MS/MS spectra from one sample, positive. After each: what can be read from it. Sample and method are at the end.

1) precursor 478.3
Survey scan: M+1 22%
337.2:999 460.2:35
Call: A weak lead: LPE 18:2, C23H44NO7P, [M+H]+. This scan alone may not settle the call. (p = 0.67). Observed at 2229 s. Collision energy 35.

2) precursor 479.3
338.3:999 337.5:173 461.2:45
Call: Best ion formula, uncertain: C23H45NO7P+. The selected precursor is its M+1 isotope peak. (p = 0.67). Observed at 2230 s. Collision energy 35.

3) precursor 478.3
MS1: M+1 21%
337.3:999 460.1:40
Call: Best ion formula, uncertain: C23H45NO7P+. This scan alone may not settle the call. Observed at 2227 s. Collision energy 35.

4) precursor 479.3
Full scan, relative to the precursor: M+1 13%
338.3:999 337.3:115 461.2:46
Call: Best ion formula, uncertain: C23H45NO7P+. The selected precursor is its M+1 isotope peak. Observed at 2226 s. Collision energy 35.

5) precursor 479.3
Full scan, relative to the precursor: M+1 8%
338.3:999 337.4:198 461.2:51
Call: Best ion formula, uncertain: C23H45NO7P+. The selected precursor is its M+1 isotope peak. (p = 0.68). Observed at 2231 s. Collision energy 35.

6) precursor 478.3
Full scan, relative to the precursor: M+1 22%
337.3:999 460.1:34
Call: Best ion formula, uncertain: C23H45NO7P+. This scan alone may not settle the call. (p = 0.70). Observed at 2232 s. Collision energy 35.

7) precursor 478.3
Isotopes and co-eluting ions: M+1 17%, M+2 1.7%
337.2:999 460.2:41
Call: Best ion formula, uncertain: C23H45NO7P+. This scan alone may not settle the call. Observed at 2230 s. Collision energy 35.

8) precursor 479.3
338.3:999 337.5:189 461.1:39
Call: Best ion formula, uncertain: C23H45NO7P+. The selected precursor is its M+1 isotope peak. Observed at 2228 s. Collision energy 35.

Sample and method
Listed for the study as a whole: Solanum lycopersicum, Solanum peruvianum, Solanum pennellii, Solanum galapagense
Instrument: LTQ-FT (Thermo Fisher Scientific)
Run details: organism: Solanum peruvianum; cultivar: LA3858; tissue: fruit
Study: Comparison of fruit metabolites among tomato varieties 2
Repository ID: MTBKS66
